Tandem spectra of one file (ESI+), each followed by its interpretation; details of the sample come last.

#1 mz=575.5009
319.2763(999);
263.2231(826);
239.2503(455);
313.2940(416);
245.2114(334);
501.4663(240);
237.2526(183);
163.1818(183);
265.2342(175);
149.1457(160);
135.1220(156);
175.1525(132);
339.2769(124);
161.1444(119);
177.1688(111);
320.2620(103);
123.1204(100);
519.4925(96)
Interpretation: Ion formula C37H67O4+; adduct and structure open. This scan alone may not settle the call. Much of the strong signal is not assigned to this ion. Retention time: 27.1 min.

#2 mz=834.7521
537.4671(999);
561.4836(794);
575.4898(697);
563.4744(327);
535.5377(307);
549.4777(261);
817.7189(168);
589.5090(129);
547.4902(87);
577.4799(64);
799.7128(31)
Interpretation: Ion formula C52H100NO6+; adduct and structure open. This scan alone may not settle the call. Retention time: 27.3 min.

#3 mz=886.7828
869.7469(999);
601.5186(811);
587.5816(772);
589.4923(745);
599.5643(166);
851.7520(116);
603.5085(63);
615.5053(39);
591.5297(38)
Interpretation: Ion formula probably C56H104NO6+. Retention time: 27.3 min.

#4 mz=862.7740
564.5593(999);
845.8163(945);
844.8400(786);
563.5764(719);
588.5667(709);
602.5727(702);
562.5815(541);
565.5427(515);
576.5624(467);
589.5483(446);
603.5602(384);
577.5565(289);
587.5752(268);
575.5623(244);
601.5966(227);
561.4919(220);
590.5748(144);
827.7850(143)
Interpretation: Ion formula probably C54H102NO6+. The selected precursor is its M+2 isotope peak. Retention time: 27.3 min.

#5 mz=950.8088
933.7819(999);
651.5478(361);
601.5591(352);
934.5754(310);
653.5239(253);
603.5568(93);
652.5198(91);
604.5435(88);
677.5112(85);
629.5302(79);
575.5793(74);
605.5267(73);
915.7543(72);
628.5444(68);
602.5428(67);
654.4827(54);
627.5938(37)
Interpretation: Ion formula probably C61H106NO6+. The selected precursor is its M+2 isotope peak. Retention time: 27.3 min.

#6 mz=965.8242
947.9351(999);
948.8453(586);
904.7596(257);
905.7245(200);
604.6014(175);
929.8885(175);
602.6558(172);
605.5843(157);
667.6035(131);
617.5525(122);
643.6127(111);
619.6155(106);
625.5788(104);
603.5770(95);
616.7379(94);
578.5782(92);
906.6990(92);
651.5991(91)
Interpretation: Ion formula probably C61H109N2O6+. Another ion of the same compound would help confirm this. Retention time: 27.4 min.

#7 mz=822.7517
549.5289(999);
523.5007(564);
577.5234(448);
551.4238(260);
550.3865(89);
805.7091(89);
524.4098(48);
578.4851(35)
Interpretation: Ion formula probably C51H100NO6+. Retention time: 27.5 min.

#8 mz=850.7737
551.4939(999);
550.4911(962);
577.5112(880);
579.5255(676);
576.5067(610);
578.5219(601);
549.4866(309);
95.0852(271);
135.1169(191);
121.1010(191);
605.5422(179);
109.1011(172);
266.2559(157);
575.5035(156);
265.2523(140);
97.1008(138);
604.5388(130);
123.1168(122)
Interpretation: Ion formula C53H102NO6+; adduct and structure open. The selected precursor is its M+2 isotope peak. Retention time: 27.5 min.

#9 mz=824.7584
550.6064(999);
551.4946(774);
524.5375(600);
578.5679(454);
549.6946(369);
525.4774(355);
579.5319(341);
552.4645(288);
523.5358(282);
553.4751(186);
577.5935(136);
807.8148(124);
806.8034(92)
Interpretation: Ion formula probably C51H100NO6+. The selected precursor is its M+2 isotope peak. Retention time: 27.5 min.

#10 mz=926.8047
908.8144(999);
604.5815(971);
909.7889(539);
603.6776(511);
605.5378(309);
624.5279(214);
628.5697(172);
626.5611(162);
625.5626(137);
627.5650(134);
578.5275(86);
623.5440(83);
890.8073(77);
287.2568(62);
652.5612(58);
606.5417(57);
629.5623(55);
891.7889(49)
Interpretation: Ion formula probably C59H106NO6+. The selected precursor is its M+2 isotope peak. Estimated probability 0.66. Retention time: 27.5 min.

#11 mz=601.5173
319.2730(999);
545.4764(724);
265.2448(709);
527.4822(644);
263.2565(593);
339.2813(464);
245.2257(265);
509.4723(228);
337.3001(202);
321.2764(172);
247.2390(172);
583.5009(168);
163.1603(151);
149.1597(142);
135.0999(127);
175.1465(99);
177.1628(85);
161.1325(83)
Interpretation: Ion formula probably C39H69O4+. Much of the strong signal is not assigned to this ion. Retention time: 27.6 min.

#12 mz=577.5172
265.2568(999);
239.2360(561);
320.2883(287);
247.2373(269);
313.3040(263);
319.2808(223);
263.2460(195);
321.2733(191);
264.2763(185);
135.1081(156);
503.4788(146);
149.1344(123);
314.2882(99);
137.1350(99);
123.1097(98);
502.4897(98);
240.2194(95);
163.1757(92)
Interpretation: Ion formula probably C37H69O4+. Retention time: 27.6 min.

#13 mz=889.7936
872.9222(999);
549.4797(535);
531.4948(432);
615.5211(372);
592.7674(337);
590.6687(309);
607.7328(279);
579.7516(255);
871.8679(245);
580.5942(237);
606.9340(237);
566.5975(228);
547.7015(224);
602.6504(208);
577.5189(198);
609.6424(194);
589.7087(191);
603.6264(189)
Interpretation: Ion formula C55H105N2O6+; adduct and structure open. Another ion of the same compound would help confirm this. Retention time: 27.6 min.

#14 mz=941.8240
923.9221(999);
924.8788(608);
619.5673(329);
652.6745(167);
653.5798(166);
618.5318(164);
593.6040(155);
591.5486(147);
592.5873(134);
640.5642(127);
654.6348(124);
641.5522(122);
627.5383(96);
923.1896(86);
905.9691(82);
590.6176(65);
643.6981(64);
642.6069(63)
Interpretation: Ion formula C59H109N2O6+; adduct and structure open. Another ion of the same compound would help confirm this. Retention time: 27.6 min.

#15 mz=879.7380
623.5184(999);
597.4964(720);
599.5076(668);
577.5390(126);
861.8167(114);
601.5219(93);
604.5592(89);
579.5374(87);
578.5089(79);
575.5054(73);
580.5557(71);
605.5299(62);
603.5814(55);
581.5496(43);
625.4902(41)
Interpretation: Ion formula C55H100NaO6+; adduct and structure open. This scan alone may not settle the call. Retention time: 27.6 min.

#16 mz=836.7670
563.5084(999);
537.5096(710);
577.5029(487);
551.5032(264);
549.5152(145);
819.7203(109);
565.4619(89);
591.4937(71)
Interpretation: Ion formula probably C52H102NO6+. Retention time: 27.7 min.

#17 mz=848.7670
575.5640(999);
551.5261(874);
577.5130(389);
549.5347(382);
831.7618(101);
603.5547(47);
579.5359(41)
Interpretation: Ion formula C53H102NO6+; adduct and structure open. Likely class: Glycerolipids. This scan alone may not settle the call. Estimated probability 0.98. Retention time: 27.7 min.
Peak formulas, by exact mass: 579.5359 = C37H71O4+; 603.5547 = C36H75O6+

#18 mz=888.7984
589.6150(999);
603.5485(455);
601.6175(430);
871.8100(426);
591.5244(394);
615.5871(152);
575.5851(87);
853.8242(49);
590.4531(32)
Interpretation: Ion formula C56H106NO6+; adduct and structure open. Likely class: Glycerolipids. This scan alone may not settle the call. Estimated probability 0.98. Retention time: 27.7 min.

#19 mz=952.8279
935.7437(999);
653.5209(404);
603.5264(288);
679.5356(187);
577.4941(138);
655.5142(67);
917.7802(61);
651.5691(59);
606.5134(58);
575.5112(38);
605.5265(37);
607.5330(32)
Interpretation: Ion formula probably C61H110NO6+. This scan alone may not settle the call. Much of the strong signal is not assigned to this ion. Retention time: 27.8 min.

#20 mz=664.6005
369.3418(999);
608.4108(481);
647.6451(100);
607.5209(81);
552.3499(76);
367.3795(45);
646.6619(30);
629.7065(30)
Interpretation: Ion formula probably C45H78NO2+. Another ion of the same compound would help confirm this. Retention time: 27.8 min.

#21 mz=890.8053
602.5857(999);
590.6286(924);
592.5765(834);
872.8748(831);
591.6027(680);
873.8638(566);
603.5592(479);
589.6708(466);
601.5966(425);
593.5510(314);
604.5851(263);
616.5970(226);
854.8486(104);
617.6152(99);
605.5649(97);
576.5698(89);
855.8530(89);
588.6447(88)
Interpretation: Ion formula probably C56H106NO6+. The selected precursor is its M+2 isotope peak. Retention time: 27.8 min.

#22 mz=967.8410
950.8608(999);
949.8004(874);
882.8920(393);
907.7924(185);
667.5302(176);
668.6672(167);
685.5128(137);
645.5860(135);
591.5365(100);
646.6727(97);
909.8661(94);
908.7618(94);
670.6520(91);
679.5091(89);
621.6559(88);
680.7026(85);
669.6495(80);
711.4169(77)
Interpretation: Ion formula probably C61H111N2O6+. Another ion of the same compound would help confirm this. Retention time: 27.9 min.

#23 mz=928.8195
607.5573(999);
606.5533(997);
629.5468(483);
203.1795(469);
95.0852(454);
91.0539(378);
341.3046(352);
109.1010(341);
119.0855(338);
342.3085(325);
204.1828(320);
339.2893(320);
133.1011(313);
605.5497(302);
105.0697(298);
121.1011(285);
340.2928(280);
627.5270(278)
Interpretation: Ion formula probably C59H108NO6+. Likely class: Glycerolipids. The selected precursor is its M+2 isotope peak. Estimated probability 0.89. Retention time: 27.9 min.

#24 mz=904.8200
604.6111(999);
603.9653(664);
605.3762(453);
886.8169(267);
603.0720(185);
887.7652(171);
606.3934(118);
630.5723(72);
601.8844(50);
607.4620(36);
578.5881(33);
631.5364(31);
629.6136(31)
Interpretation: Ion formula probably C57H108NO6+. The selected precursor is its M+2 isotope peak. Retention time: 28.0 min.

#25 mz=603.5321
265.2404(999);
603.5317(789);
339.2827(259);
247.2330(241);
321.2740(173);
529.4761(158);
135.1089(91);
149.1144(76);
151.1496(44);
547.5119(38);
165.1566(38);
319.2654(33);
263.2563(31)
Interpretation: Ion formula probably C39H71O4+. This scan alone may not settle the call. Much of the strong signal is not assigned to this ion. Retention time: 28.0 min.

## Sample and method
Organism or sample type: Homo sapiens
Method: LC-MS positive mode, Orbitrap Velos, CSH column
Extract: modified Folch chloroform/methanol
Material: plasma
Study: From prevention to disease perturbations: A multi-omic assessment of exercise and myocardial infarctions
